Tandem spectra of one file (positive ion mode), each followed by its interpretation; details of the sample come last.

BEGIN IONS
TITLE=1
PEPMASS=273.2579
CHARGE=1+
273.258 100 C20H33+ (precursor)
141.001 57
158.027 47
95.086 41 C7H11+ (C13H22 lost)
147.117 29 C11H15+ (C9H18 lost)
109.102 28 C8H13+ (C12H20 lost)
81.071 27 C6H9+ (C14H24 lost)
161.133 26 C12H17+ (C8H16 lost)
214.090 26
105.070 23 C8H9+ (C12H24 lost)
119.086 22 C9H11+ (C11H22 lost)
133.101 21 C10H13+ (C10H20 lost)
107.086 21 C8H11+ (C12H22 lost)
95.050 21
END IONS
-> Best ion formula, uncertain: C20H33+. Confidence 0.74. RT 17.0 min.

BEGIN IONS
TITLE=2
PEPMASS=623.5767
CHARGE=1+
367.336 100 C27H43+
159.117 32 C12H15+
161.133 25 C12H17+
95.086 23 C7H11+
368.340 21
81.071 21 C6H9+
623.578 18 C43H75O2+ (precursor)
173.133 17 C13H17+
105.070 13 C8H9+
109.102 12 C8H13+
133.101 11 C10H13+
131.086 10 C10H11+
107.086 9 C8H11+
119.086 9 C9H11+
END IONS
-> Best ion formula, uncertain: C43H75O2+. Class: Steroids and steroid derivatives. Confidence 0.76. RT 17.0 min.
Chance of each structure: 0.17 CCCCCCCCCCCCCCCC(=O)OC1CCC2(C)C(=CC=C3C2CCC2(C)C3CCC2C(C)CCCC(C)C)C1 as [M+H]+; 0.04 CCCCCCCCCCCCCCCC(=O)OC1CCC2(C)C3CCC4(C)C(C(C)CCCC(C)C)CCC4C3CC3OC32C1 as [M+H-H2O]+; 0.79 something else

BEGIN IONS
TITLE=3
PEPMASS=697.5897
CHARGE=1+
697.590 100 C47H78NaO2+ (precursor)
329.246 14 C20H34NaO2+
399.363 5
95.086 5 C7H11+
81.071 4 C6H9+
147.117 3 C11H15+
59.061 3
161.133 3 C12H17+
159.117 2 C12H15+
91.932 2
69.071 1 C5H9+
135.117 1 C10H15+
109.102 1 C8H13+
107.086 1 C8H11+
END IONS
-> C47H78NaO2+; most likely C47H78O2 as [M+Na]+. No structure assigned. Class: Steroids and steroid derivatives. Confidence 0.93. RT 17.0 min.

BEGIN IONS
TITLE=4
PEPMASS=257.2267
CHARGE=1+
257.226 100 C19H29+ (precursor)
198.186 54
147.117 24 C11H15+ (C8H14 lost)
161.133 20 C12H17+ (C7H12 lost)
95.086 20 C7H11+ (C12H18 lost)
135.117 17 C10H15+ (C9H14 lost)
109.102 16 C8H13+ (C11H16 lost)
175.148 16 C13H19+ (C6H10 lost)
81.071 16 C6H9+ (C13H20 lost)
149.133 12 C11H17+ (C8H12 lost)
121.101 12 C9H13+ (C10H16 lost)
201.164 11 C15H21+ (C4H8 lost)
107.086 10 C8H11+ (C11H18 lost)
105.070 7 C8H9+ (C11H20 lost)
END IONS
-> Composition C19H29+; not identified further. Confidence 0.97. RT 17.3 min.
Chance of each structure: 0.21 CC12C=CCC1C1CC=C3CCCCC3(C)C1CC2 as [M+H]+; 0.07 Androstenol, CC12C=CCC1C1CCC3CC(O)CCC3(C)C1CC2 as [M+H-H2O]+; 0.06 Androstane-3,17-diol, CC12CCC3C(CCC4CC(O)CCC43C)C1CCC2O as [M+H-2H2O]+; 0.04 CC12CCCC=C1CCC1C2CCC2(C)C(O)CCC12 as [M+H-H2O]+; 0.62 something else

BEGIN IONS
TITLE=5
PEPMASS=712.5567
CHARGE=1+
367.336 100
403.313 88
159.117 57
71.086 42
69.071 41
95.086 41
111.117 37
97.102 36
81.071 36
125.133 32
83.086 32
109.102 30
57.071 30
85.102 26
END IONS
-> Low-mass fragments fit 159.117 C12H15+, 125.133 C9H17+, 111.117 C8H15+, 109.102 C8H13+, 97.102 C7H13+, 95.086 C7H11+, 85.102 C6H13+, 83.086 C6H11+, 81.071 C6H9+, 71.086 C5H11+, 69.071 C5H9+, 57.071 C4H9+. RT 17.3 min.

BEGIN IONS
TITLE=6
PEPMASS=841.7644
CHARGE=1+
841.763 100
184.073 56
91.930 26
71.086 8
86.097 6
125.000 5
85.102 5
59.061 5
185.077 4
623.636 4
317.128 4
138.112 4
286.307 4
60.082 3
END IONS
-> Low-mass fragments fit 86.097 C5H12N+, 85.102 C6H13+, 71.086 C5H11+, 60.082 C3H10N+, 59.061 C2H7N2+. RT 17.3 min.

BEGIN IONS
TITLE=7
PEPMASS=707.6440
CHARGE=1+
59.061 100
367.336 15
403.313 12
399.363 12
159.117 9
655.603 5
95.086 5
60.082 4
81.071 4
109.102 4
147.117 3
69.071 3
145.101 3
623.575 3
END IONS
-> Low-mass fragments fit 159.117 C12H15+, 95.086 C7H11+, 59.061 C2H7N2+. Ranked ion formulas (unconfirmed): C47H83N2O2+, score 0.24. RT 17.0 min.

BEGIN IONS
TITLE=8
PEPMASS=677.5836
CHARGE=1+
399.362 100
677.585 89 C44H78NaO3+ (precursor)
400.366 21
159.117 13 C12H15+
95.086 11 C7H11+
279.230 10 C16H32NaO2+
81.071 7 C6H9+
109.102 6 C8H13+
133.102 5 C10H13+
105.070 5 C8H9+
161.133 4 C12H17+
367.338 4
145.102 4 C11H13+
121.101 4 C9H13+
END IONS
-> Best ion formula, uncertain: C44H78NaO3+. Confidence 0.64. RT 17.0 min.

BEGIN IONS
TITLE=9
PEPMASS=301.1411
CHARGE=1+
301.142 100 C16H22NaO4+ (precursor)
106.066 8
91.930 5
95.086 3 C7H11+
107.086 3 C8H11+ (C8H11NaO4 lost)
109.102 2 C8H13+ (C8H9NaO4 lost)
81.070 2 C6H9+
147.117 2 C11H15+ (C5H7NaO4 lost)
93.070 2 C7H9+
189.164 2 C14H21+ (C2HNaO4 lost)
93.058 1
89.060 1
161.132 1 C12H17+ (C4H5NaO4 lost)
59.061 1
END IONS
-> Best ion formula, uncertain: C16H22NaO4+. Confidence 0.53. RT 17.1 min.

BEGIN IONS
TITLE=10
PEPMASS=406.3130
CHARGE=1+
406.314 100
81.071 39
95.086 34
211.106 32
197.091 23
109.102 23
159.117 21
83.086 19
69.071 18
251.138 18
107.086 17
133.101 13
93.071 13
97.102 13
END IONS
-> Low-mass fragments fit 159.117 C12H15+, 133.101 C10H13+, 109.102 C8H13+, 107.086 C8H11+, 97.102 C7H13+, 95.086 C7H11+, 93.071 C7H9+, 83.086 C6H11+, 81.071 C6H9+, 69.071 C5H9+. RT 17.0 min.

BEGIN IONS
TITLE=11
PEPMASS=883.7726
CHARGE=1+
883.773 100 C55H104NaO6+ (precursor)
95.086 14 C7H11+
81.071 12 C6H9+
71.086 11 C5H11+
83.086 10 C6H11+
109.102 8 C8H13+
97.102 7 C7H13+
85.102 7 C6H13+
579.534 7
69.071 6 C5H9+
599.503 6 C37H68NaO4+
91.932 6
67.055 5 C5H7+
577.517 5 C35H70NaO4+
END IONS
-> C55H104NaO6+; most likely C55H104O6 as [M+Na]+. No structure assigned. Class: Glycerolipids. Confidence 0.87. RT 17.1 min.

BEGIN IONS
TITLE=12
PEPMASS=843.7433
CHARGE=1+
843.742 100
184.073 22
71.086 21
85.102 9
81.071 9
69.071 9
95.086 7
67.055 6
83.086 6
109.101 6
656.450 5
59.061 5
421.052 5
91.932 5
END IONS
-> Low-mass fragments fit 109.101 C8H13+, 95.086 C7H11+, 85.102 C6H13+, 83.086 C6H11+, 81.071 C6H9+, 71.086 C5H11+, 69.071 C5H9+, 67.055 C5H7+, 59.061 C2H7N2+. RT 17.0 min.

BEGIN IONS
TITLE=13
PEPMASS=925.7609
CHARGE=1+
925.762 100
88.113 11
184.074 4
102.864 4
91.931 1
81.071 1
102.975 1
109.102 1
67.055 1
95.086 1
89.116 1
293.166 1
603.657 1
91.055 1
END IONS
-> Low-mass fragments fit 109.102 C8H13+, 95.086 C7H11+, 91.055 C7H7+, 88.113 C5H14N+, 81.071 C6H9+, 67.055 C5H7+. RT 17.0 min.

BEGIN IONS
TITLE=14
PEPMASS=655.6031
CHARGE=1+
367.336 100 C27H43+
655.603 87 C44H79O3+ (precursor)
159.117 69 C12H15+
81.071 40 C6H9+
95.086 39 C7H11+
399.362 37 C28H47O+
105.070 33 C8H9+
133.101 29 C10H13+
145.101 25 C11H13+
109.102 21 C8H13+
107.086 21 C8H11+
147.117 20 C11H15+
368.340 19
161.132 19 C12H17+
END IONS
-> C44H79O3+; most likely C44H78O3 as [M+H]+. No structure assigned. Class: Steroids and steroid derivatives. Confidence 0.88. RT 17.0 min.

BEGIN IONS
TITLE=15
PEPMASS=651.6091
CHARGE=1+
81.071 100 C6H9+
363.326 31 C24H43O2+
369.353 22 C27H45+
95.086 21 C7H11+
651.608 12 C45H79O2+ (precursor)
93.070 11 C7H9+
109.102 10 C8H13+
107.086 10 C8H11+
67.055 9 C5H7+
69.071 7 C5H9+
123.117 7 C9H15+
147.117 6 C11H15+
79.055 6 C6H7+
121.101 6 C9H13+
END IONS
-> A weak lead: CE 18:1, C45H78O2, [M+H]+. Confidence 0.59. RT 17.3 min.

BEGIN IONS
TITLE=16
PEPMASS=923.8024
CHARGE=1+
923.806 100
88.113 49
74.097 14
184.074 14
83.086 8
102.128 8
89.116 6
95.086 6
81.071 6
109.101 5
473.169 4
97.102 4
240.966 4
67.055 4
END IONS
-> Best ion formula, uncertain: C58H108NaO6+. A better scan would help confirm this. RT 17.2 min.

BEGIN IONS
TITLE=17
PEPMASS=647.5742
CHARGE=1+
647.574 100 C43H76NaO2+ (precursor)
279.230 14 C16H32NaO2+
90.977 5
95.086 5 C7H11+
135.117 4 C10H15+
147.117 4 C11H15+
71.953 3
127.083 3
172.979 3
128.954 3
180.160 3
165.986 3
END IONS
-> Likely Cholesteryl palmitate, CCCCCCCCCCCCCCCC(=O)OC1CCC2(C)C(=CCC3C2CCC2(C)C(C(C)CCCC(C)C)CCC32)C1 or a close isomer (C43H76O2, [M+Na]+). Class: Steroids and steroid derivatives. A better scan would help confirm this. Confidence 0.73. RT 17.3 min.
Chance of each structure for C43H76O2 [M+Na]+: 0.41 Cholesteryl palmitate, CCCCCCCCCCCCCCCC(=O)OC1CCC2(C)C(=CCC3C2CCC2(C)C(C(C)CCCC(C)C)CCC32)C1; 0.08 CCCCCCCCCCCCCCCC(=O)OC=C(C)CCCC(C)C1CCC2C3CCC4CCCCC4(C)C3CCC12C; 0.04 CCCCCCCCCCCCCCCC(=O)OCC12CCCCC1=CCC1C2CCC2(C)C(C(C)CCCC(C)C)CCC12; 0.47 something else

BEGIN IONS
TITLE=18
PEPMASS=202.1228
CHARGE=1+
202.123 100 C13H16NO+ (precursor)
174.091 40 C11H12NO+ (C2H4 lost)
95.086 4 C7H11+ (C6H5NO lost)
175.095 4
107.086 3 C8H11+ (C5H5NO lost)
147.117 3 C11H15+ (C2HNO lost)
121.102 2 C9H13+ (C4H3NO lost)
109.102 2 C8H13+ (C5H3NO lost)
81.071 2 C6H9+ (C7H7NO lost)
93.070 2 C7H9+ (C6H7NO lost)
105.070 1
173.084 1
145.101 1
133.102 1
END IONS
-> C13H16NO+; most likely C13H15NO as [M+H]+. No structure assigned. Class: Quinolines and derivatives. Confidence 0.84. RT 17.0 min.
Chance of each structure for C13H15NO [M+H]+: 0.45 6-ethoxy-2,4-dimethylquinoline, CCOc1ccc2nc(C)cc(C)c2c1; 0.55 something else

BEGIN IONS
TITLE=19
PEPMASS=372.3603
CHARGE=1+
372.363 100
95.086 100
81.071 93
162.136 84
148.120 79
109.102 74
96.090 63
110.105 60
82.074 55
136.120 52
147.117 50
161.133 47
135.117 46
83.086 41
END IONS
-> Low-mass fragments fit 161.133 C12H17+, 147.117 C11H15+, 135.117 C10H15+, 109.102 C8H13+, 95.086 C7H11+, 83.086 C6H11+, 81.071 C6H9+. RT 17.0 min.

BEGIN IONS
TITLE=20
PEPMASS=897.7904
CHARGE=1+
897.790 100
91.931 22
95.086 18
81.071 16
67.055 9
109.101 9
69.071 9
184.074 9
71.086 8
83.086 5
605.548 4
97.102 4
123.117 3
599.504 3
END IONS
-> Low-mass fragments fit 109.101 C8H13+, 97.102 C7H13+, 95.086 C7H11+, 83.086 C6H11+, 81.071 C6H9+, 71.086 C5H11+, 69.071 C5H9+, 67.055 C5H7+. RT 17.2 min.

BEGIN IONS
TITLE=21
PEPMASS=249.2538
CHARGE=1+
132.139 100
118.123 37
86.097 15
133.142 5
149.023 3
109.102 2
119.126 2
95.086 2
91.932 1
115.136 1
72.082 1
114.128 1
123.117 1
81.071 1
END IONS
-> Low-mass fragments fit 132.139 C7H18NO+, 118.123 C6H16NO+. RT 17.3 min.

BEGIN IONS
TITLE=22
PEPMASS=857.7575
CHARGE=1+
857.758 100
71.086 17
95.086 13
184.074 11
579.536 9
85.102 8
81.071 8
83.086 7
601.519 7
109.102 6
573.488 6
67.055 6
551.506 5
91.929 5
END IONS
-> Low-mass fragments fit 109.102 C8H13+, 95.086 C7H11+, 85.102 C6H13+, 83.086 C6H11+, 81.071 C6H9+, 71.086 C5H11+, 67.055 C5H7+. RT 17.1 min.

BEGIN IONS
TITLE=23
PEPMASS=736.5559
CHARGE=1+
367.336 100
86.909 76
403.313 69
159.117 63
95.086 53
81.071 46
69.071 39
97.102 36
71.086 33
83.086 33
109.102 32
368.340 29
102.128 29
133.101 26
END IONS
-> Low-mass fragments fit 133.101 C10H13+, 109.102 C8H13+, 102.128 C6H16N+, 97.102 C7H13+, 95.086 C7H11+, 83.086 C6H11+, 81.071 C6H9+, 71.086 C5H11+, 69.071 C5H9+. RT 17.0 min.

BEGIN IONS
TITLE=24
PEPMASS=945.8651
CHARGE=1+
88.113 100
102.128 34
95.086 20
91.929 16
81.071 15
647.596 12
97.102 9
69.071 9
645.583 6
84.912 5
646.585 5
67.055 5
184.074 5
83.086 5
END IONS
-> Composition C60H114NO6+; not identified further. Class: Glycerolipids. The selected precursor is its M+1 isotope peak. Confidence 0.95. RT 17.2 min.

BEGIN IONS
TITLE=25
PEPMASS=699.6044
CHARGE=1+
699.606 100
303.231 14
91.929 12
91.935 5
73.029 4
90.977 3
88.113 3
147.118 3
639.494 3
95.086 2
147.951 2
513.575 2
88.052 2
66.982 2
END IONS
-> Composition C47H80NaO2+; not identified further. A better scan would help confirm this. RT 17.2 min.

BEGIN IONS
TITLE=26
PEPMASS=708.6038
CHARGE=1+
367.336 100 C27H43+
403.313 72
399.362 71
159.117 51 C12H15+
95.086 40 C7H11+
655.603 35
81.071 33 C6H9+
105.070 24 C8H9+
133.102 21 C10H13+
368.339 20
69.071 20 C5H9+
109.102 20 C8H13+
147.117 20 C11H15+
83.086 18 C6H11+
END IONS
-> Best ion formula, uncertain: C44H83ClNO3+. Confidence 0.86. RT 17.2 min.

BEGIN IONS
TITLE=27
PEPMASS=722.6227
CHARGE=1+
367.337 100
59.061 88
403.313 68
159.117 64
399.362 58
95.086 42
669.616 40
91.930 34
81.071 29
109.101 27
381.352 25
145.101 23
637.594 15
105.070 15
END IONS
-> Low-mass fragments fit 159.117 C12H15+, 109.101 C8H13+, 105.070 C8H9+, 95.086 C7H11+, 81.071 C6H9+, 59.061 C2H7N2+. RT 17.2 min.

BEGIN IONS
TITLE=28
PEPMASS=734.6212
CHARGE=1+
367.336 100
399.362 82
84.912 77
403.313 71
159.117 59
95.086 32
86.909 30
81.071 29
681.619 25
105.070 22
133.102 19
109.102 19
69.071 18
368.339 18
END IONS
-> Low-mass fragments fit 133.102 C10H13+, 109.102 C8H13+, 105.070 C8H9+, 95.086 C7H11+, 81.071 C6H9+, 69.071 C5H9+. RT 17.0 min.

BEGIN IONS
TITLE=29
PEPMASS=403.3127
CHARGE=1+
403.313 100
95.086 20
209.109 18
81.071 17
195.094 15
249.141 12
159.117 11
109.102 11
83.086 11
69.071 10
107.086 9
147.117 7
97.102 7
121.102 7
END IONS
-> Low-mass fragments fit 159.117 C12H15+, 121.102 C9H13+, 109.102 C8H13+, 107.086 C8H11+, 97.102 C7H13+, 95.086 C7H11+, 83.086 C6H11+, 81.071 C6H9+, 69.071 C5H9+. Ranked ion formulas (unconfirmed): C28H39N2+, score 0.10. RT 17.1 min.

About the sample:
Species: Homo sapiens
Mass spectrometer: Q-Exactive
Preparation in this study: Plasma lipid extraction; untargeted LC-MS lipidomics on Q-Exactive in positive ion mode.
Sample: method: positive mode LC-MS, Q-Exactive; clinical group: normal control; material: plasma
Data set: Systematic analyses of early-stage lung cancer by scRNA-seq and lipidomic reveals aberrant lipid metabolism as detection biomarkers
